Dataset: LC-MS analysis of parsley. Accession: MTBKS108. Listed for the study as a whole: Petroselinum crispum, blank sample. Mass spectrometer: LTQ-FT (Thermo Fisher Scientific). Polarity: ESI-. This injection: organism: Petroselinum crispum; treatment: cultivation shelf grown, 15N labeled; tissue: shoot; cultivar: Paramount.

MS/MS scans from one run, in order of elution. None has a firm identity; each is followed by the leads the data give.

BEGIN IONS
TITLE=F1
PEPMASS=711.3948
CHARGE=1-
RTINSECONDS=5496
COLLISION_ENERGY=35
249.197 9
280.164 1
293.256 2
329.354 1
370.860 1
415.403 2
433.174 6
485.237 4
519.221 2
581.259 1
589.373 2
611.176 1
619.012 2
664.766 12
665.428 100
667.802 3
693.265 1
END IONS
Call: Ion formula probably C37H59O13-. A better scan would help confirm this. Much of the strong signal is not assigned to this ion.

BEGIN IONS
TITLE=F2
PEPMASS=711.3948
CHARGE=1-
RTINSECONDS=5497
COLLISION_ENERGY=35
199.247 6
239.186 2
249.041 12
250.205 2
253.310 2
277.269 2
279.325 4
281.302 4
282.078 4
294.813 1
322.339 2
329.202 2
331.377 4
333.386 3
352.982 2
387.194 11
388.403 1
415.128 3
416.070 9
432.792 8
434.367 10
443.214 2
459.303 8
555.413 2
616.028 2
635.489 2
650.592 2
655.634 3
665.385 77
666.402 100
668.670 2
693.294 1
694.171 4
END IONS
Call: Likely formula C36H58O11 ([M+HCOO]-, ion C37H59O13-).
Annotated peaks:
666.402 C36H58O11-•
249.041 C12H9O6-
Chance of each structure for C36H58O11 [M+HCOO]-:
Lucyoside R, CC1(C)CC2C3=CCC4C5(C)CC(O)C(OC6OC(CO)C(O)C(O)C6O)C(C)(CO)C5CCC4(C)C3(C)CCC2(C(=O)O)CC1O 18%
CC1(C)CCC2(C(=O)O)CCC3(C)C(=CCC4C5(C)CC(O)C(OC6OC(CO)C(O)C(O)C6O)C(C)(CO)C5C(O)CC43C)C2C1 4%
none of these 78%

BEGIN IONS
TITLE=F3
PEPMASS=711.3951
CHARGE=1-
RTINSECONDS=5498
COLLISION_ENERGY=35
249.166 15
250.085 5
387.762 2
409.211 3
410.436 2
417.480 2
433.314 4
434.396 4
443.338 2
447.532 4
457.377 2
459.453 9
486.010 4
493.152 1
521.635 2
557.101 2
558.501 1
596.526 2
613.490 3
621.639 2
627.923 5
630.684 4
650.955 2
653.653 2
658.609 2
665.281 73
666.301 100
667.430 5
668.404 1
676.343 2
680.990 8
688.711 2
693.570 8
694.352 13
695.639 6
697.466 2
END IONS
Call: Ion formula probably C37H59O13-. A better scan would help confirm this. Much of the strong signal is not assigned to this ion.

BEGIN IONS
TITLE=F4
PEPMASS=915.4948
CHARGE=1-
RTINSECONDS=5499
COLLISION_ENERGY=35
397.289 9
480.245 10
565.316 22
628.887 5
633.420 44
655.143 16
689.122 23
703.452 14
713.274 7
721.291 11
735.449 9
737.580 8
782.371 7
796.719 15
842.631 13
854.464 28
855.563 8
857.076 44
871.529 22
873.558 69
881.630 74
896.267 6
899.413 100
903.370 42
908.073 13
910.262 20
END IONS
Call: Ion formula probably C46H75O18-. Much of the strong signal is not assigned to this ion.

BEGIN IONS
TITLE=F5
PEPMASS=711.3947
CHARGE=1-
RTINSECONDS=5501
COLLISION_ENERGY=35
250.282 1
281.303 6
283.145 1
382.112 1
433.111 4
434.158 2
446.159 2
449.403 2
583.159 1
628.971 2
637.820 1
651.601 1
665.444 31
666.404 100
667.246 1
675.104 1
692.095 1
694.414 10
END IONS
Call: Ion formula probably C37H59O13-. A better scan would help confirm this.

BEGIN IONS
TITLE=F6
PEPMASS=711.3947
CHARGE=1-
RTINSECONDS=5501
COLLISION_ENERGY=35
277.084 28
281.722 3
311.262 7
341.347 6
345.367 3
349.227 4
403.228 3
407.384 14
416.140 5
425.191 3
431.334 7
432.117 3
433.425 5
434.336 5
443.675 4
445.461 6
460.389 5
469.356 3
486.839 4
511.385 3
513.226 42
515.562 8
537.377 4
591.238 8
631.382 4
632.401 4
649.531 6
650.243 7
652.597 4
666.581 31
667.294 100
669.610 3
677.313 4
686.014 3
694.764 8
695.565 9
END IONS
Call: Ion formula probably C37H59O13-. A better scan would help confirm this. Much of the strong signal is not assigned to this ion.

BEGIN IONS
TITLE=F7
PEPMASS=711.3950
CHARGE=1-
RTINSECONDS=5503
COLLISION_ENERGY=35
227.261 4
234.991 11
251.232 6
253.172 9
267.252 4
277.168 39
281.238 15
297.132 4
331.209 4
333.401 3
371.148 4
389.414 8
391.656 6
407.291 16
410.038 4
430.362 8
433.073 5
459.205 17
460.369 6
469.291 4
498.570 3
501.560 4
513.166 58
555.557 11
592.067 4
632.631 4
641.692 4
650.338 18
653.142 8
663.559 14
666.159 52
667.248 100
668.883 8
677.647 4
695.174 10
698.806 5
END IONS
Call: Ion formula probably C37H59O13-. A better scan would help confirm this. Much of the strong signal is not assigned to this ion.

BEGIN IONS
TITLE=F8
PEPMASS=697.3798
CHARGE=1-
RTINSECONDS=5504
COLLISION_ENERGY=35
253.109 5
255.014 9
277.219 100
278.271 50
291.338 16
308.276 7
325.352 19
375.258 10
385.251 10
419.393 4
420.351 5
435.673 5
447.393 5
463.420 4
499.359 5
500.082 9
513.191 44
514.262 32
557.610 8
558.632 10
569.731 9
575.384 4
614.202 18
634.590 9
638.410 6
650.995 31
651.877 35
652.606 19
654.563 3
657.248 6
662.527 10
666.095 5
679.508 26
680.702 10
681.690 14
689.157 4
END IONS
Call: Ion formula probably C36H57O13-. Much of the strong signal is not assigned to this ion.
